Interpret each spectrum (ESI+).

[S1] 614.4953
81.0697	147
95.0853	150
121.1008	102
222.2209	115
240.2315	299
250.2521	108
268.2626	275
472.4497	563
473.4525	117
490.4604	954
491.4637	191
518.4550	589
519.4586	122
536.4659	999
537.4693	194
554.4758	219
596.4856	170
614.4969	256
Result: Mass differences fit H2O to 596.4856, C2H4O2 to 554.4758. Small ions: 95.0853 C7H11+, 81.0697 C6H9+. It comes off at 7.4 min.

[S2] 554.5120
67.0541	42	C5H7+
69.0698	43	C5H9+
81.0697	75	C6H9+
83.0852	37
93.0696	36
95.0852	85	C7H11+
109.1008	38
121.1008	45
135.1164	33
250.2521	124	C17H32N+
268.2626	381	C17H34NO+
269.2659	35
500.4811	83	C34H62NO+ (3 H2O lost)
518.4916	999	C34H64NO2+ (2 H2O lost)
519.4949	197
536.5033	216	C34H66NO3+ (H2O lost)
537.5057	45
554.5123	204	precursor
Result: Probably Cer 34:1;O3, C34H67NO4, as [M+H]+. It comes off at 7.4 min.

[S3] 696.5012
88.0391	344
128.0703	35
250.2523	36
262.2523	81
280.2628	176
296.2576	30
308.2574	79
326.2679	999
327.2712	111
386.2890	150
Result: Ranked ion formulas (unconfirmed): C39H70NO9+ (score 0.46, explains 89%). Small ions: 88.0391 C3H6NO2+. It comes off at 7.5 min.

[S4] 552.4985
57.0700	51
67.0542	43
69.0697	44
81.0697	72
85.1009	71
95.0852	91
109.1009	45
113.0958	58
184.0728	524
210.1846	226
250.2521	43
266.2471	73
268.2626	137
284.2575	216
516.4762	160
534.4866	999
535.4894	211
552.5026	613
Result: Small ions: 113.0958 C7H13O+, 95.0852 C7H11+, 85.1009 C6H13+, 81.0697 C6H9+, 57.0700 C4H9+. It comes off at 7.7 min.

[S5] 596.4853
81.0696	217	C6H9+
95.0852	228	C7H11+
113.0957	198	C7H13O+
200.1639	226	C11H22NO2+
266.2469	276	C17H32NO+
268.2627	364	C17H34NO+
284.2575	454	C17H34NO2+
472.4492	256	C32H58NO+ (C3H8O5 lost)
489.4474	225
514.5026	259
518.4550	817	C33H60NO3+ (C2H6O3 lost)
532.4683	819
535.4531	399
536.4579	196
550.4803	622	C34H64NO4+ (CH2O2 lost)
560.5021	999
578.4725	834
596.4895	370	precursor
Result: Ion formula C35H66NO6+; adduct and structure open. It comes off at 7.7 min.

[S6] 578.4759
81.0714	68
85.1027	104
95.0871	95
113.0978	126
119.0873	59
121.1030	78
184.0728	166	C9H12O4+•
266.2471	155	C17H32NO+
268.2626	180	C17H34NO+
284.2575	313	C17H34NO2+
294.2418	184	C18H32NO2+
310.2729	61	C19H36NO2+
514.4581	75
532.4708	831	C34H62NO3+ (CH2O2 lost)
533.4736	191
550.4813	285	C34H64NO4+ (CO lost)
551.4849	63
578.4748	999	precursor
Result: Best ion formula, uncertain: C35H64NO5+. It comes off at 7.7 min.

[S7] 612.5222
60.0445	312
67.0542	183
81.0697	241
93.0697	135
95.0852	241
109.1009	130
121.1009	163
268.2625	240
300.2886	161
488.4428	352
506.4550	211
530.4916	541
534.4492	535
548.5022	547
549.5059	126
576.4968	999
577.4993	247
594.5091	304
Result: Small ions: 109.1009 C8H13+, 95.0852 C7H11+, 93.0697 C7H9+, 81.0697 C6H9+, 67.0542 C5H7+, 60.0445 C2H6NO+. It comes off at 7.8 min.

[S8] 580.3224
81.0697	22	C6H9+
95.0853	24	C7H11+
113.0957	26	C7H13O+
214.0467	18	C10H9NNaO3+
250.2523	18	C17H32N+
266.2469	19	C17H32NO+
268.2628	34	C17H34NO+
271.0832	18	C15H13NO4+•
284.2575	36	C17H34NO2+
285.2610	20
289.0702	34	C15H13O6+
302.0989	104	C14H17NNaO5+
516.4757	76
533.4739	94
534.4831	50
551.4846	31
562.4807	113
580.3224	999	precursor
Result: Ion C32H47NNaO7+, likely [M+Na]+ of C32H47NO7; structure open. Another ion of the same compound would help confirm this. It comes off at 7.8 min.

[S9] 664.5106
96.0053	97	C2H3NNaO2+
293.2441	197	C17H34NaO2+
308.2549	44	C17H35NNaO2+
321.2386	124	C18H34NaO3+
335.2185	56	C18H32NaO4+
336.2209	53
349.2334	146	C19H34NaO4+
363.2498	28	C20H36NaO4+
366.2601	71	C19H37NNaO4+
524.3774	94
542.4893	222	C34H65NNaO2+ (C3H6O5 lost)
543.4919	52
602.5099	200	C36H69NNaO4+ (CH2O3 lost)
603.5137	47
604.4890	153	C35H67NNaO5+ (C2H4O2 lost)
605.4933	33
646.4985	34	C37H69NNaO6+ (H2O lost)
664.5130	999	precursor
Result: Best ion formula, uncertain: C37H71NNaO7+. Another ion of the same compound would help confirm this. It comes off at 8.0 min.

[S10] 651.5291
161.0592	35	C10H9O2+
187.0751	35	C12H11O2+
205.0852	25
208.0961	29
280.1171	128	C14H18NO5+
317.2576	170	C20H33N2O+
335.2682	815	C20H35N2O2+
336.2714	90
353.2787	44	C20H37N2O3+
419.1748	43
573.4968	446	C36H65N2O3+ (C2H6O3 lost)
574.4999	94
579.2991	74
591.5073	394	C36H67N2O4+ (C2H4O2 lost)
592.5107	84
633.5176	81	C38H69N2O5+ (H2O lost)
651.5277	999	precursor
Result: Best ion formula, uncertain: C38H71N2O6+. It comes off at 8.1 min.

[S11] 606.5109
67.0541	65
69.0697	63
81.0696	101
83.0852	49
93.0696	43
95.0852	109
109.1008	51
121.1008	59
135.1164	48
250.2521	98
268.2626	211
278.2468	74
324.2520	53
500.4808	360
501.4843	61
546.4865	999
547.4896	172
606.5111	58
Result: Small ions: 109.1008 C8H13+, 95.0852 C7H11+, 81.0696 C6H9+, 69.0697 C5H9+, 67.0541 C5H7+. It comes off at 8.1 min.

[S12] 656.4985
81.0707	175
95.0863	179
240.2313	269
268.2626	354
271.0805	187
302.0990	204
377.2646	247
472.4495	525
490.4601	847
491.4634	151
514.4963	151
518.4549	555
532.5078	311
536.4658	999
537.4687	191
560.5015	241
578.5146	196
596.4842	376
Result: Not annotated. It comes off at 8.1 min.

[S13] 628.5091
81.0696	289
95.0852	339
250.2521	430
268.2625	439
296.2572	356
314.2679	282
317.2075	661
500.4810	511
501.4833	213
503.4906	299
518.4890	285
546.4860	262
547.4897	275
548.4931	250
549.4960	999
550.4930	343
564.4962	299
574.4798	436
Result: Small ions: 95.0852 C7H11+, 81.0696 C6H9+. It comes off at 8.2 min.

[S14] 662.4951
291.2285	338	C17H32NaO2+
304.2242	54	C17H31NNaO2+
305.2317	47	C16H33O5+
306.2394	117	C17H33NNaO2+
335.2553	35	C19H36NaO3+
347.2181	186	C19H32NaO4+
364.2446	68	C19H35NNaO4+
383.1390	35
439.2018	35
495.2650	80
540.4736	703	C34H63NNaO2+ (C3H6O5 lost)
541.4765	140
600.4941	734	C36H67NNaO4+ (CH2O3 lost)
601.4979	171
602.4725	106	C35H65NNaO5+ (C2H4O2 lost)
644.4831	262	C37H67NNaO6+ (H2O lost)
645.4875	54
662.4938	999	precursor
Result: Ion C37H69NNaO7+, likely [M+Na]+ of C37H69NO7; structure open. Another ion of the same compound would help confirm this. It comes off at 8.3 min.

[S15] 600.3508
67.0541	183	C5H7+
81.0697	280	C6H9+
83.0853	171	C6H11+
95.0853	292	C7H11+
109.1009	158	C8H13+
200.1639	797	C11H22NO2+
201.1674	368
252.2678	605	C17H34N+
271.0588	253	C15H11O5+
284.0908	642	C16H14NO4+
288.0856	163	C15H14NO5+
302.1012	346	C16H16NO5+
478.3302	245	C31H44NO3+ (C3H6O5 lost)
504.3091	386	C32H42NO4+ (C2H8O4 lost)
522.3198	999	C32H44NO5+ (C2H6O3 lost)
523.3231	188
540.3305	775	C32H46NO6+ (C2H4O2 lost)
600.3512	910	precursor
Result: Best ion formula, uncertain: C34H50NO8+. This scan alone may not settle the call. It comes off at 8.3 min.

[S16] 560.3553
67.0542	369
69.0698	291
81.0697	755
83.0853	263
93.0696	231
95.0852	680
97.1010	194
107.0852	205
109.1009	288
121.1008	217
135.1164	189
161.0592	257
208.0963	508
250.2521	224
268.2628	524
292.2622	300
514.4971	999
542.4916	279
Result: Small ions: 135.1164 C10H15+, 109.1009 C8H13+, 107.0852 C8H11+, 97.1010 C7H13+, 95.0852 C7H11+, 93.0696 C7H9+, 83.0853 C6H11+, 81.0697 C6H9+, 69.0698 C5H9+, 67.0542 C5H7+. It comes off at 8.3 min.

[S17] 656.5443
81.0697	85	C6H9+
95.0853	108	C7H11+
240.2316	88	C15H30NO+
250.2520	106	C17H32N+
268.2627	301	C17H34NO+
338.2675	87	C20H36NO3+
472.4491	239
490.4602	153	C32H60NO2+ (C6H14O5 lost)
514.4967	299	C35H64NO+ (C3H10O6 lost)
518.4548	617
519.4586	136
532.5081	188	C35H66NO2+ (C3H8O5 lost)
536.4656	129	C33H62NO4+ (C5H12O3 lost)
560.5013	999	C36H66NO3+ (C2H8O4 lost)
561.5048	235
578.4775	123	C35H64NO5+ (C3H10O2 lost)
620.5219	104	C38H70NO5+ (2 H2O lost)
638.5310	97
Result: Ion C38H74NO7+, likely [M+H]+ of C38H73NO7; structure open. It comes off at 8.3 min.

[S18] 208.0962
81.0696	144	C6H9+ (C5H5NO3 lost)
84.9594	202
93.0696	90	C7H9+ (C4H5NO3 lost)
95.0852	138	C7H11+ (C4H3NO3 lost)
107.0852	106	C8H11+ (C3H3NO3 lost)
108.0441	81	C6H6NO+ (C5H8O2 lost)
120.0804	158	C8H10N+ (C3H4O3 lost)
130.0647	78	C9H8N+ (C2H6O3 lost)
131.0851	78	C10H11+ (CH3NO3 lost)
143.9963	82
147.1164	144
148.0388	440	C8H6NO2+ (C3H8O lost)
148.0751	240	C9H10NO+ (C2H4O2 lost)
158.0595	139	C10H8NO+ (CH6O2 lost)
173.1319	217
176.0700	594	C10H10NO2+ (CH4O lost)
191.1425	100
208.0961	999	precursor
Result: Best ion formula, uncertain: C11H14NO3+. It comes off at 8.4 min.

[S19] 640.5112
95.0834	91
250.2522	85	C17H32N+
266.2473	103	C17H32NO+
268.2626	189	C17H34NO+
269.2660	87
284.2575	256	C17H34NO2+
294.2418	112	C18H32NO2+
515.4999	163
516.4752	673	C34H62NO2+ (C3H8O5 lost)
517.4757	138
534.4861	478	C34H64NO3+ (C3H6O4 lost)
535.4905	92
561.5048	593
562.4810	999	C35H64NO4+ (C2H6O3 lost)
563.4841	185
580.4908	389	C35H66NO5+ (C2H4O2 lost)
622.5012	122	C37H68NO6+ (H2O lost)
640.5126	171	precursor
Result: Ion C37H70NO7+, likely [M+H]+ of C37H69NO7; structure open. It comes off at 8.4 min.

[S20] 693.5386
317.2574	190	C20H33N2O+
335.2681	999	C20H35N2O2+
336.2712	104
377.2786	49	C22H37N2O3+
573.4965	876	C36H65N2O3+ (C4H8O4 lost)
574.4999	196
633.5170	497	C38H69N2O5+ (C2H4O2 lost)
634.5204	116
693.5370	931	precursor
Result: Best ion formula, uncertain: C40H73N2O7+. Another ion of the same compound would help confirm this. It comes off at 8.7 min.

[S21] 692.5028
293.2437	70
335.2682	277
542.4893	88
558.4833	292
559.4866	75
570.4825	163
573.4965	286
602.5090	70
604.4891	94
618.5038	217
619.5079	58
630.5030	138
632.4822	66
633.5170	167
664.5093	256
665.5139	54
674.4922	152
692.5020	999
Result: Ranked ion formulas (unconfirmed): C35H70N3O10+ (score 0.12, explains 83%). Mass differences fit H2O to 674.4922, CO to 664.5093, C2H4O2 to 632.4822, C2H2O3 to 618.5038. It comes off at 8.8 min.

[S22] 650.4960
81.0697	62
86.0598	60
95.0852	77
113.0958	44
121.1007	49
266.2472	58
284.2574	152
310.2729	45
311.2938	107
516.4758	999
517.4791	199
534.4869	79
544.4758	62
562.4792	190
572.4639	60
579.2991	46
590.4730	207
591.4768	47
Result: Small ions: 95.0852 C7H11+, 86.0598 C4H8NO+, 81.0697 C6H9+. It comes off at 8.9 min.

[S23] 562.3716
67.0542	162	C5H7+
69.0698	306	C5H9+
81.0697	266	C6H9+
83.0853	234	C6H11+
93.0696	139	C7H9+
95.0853	312	C7H11+
97.1009	165	C7H13+
109.1009	163	C8H13+
121.1008	185
135.1164	132	C10H15+
189.0906	141	C12H13O2+
208.0962	685	C11H14NO3+
224.0909	183	C11H14NO4+
306.2782	150	C20H36NO+
514.4963	160
526.4967	542
543.4957	145
544.5073	999
Result: Ion formula C32H52NO7+; adduct and structure open. This scan alone may not settle the call. It comes off at 8.9 min.

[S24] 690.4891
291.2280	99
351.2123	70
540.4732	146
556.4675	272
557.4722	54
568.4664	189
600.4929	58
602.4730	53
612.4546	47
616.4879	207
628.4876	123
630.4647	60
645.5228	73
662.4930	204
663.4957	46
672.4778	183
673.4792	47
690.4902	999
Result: Mass differences fit H2O to 672.4778, CO to 662.4930, C2H2O3 to 616.4879. It comes off at 8.9 min.

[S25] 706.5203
96.0053	60	C2H3NNaO2+
184.0728	116
321.2390	89	C18H34NaO3+
335.2542	250	C19H36NaO3+
348.2494	66	C19H35NNaO3+
350.2650	62	C19H37NNaO3+
391.2436	93	C21H36NaO5+
408.2708	61	C21H39NNaO5+
524.4789	164	C34H63NNaO+ (C5H10O7 lost)
584.4989	351	C36H67NNaO3+ (C3H6O5 lost)
585.5028	91
586.4786	64	C35H65NNaO4+ (C4H8O4 lost)
644.5195	580	C38H71NNaO5+ (CH2O3 lost)
645.5225	129
646.4991	128	C37H69NNaO6+ (C2H4O2 lost)
688.5092	230	C39H71NNaO7+ (H2O lost)
689.5126	59
706.5190	999	precursor
Result: Ion C39H73NNaO8+, likely [M+Na]+ of C39H73NO8; structure open. It comes off at 9.0 min.

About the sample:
Sample origin: Alternaria
Acquired on: Q Exactive
Preparation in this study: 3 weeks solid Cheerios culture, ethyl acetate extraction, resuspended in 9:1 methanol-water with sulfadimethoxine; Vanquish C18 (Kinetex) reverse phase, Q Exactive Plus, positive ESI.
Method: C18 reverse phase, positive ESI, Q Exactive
Extract: ethyl acetate
Material: fungal culture extract
Time: 3 weeks
Study: Chemical and Genetic Fungal Diversity
Repository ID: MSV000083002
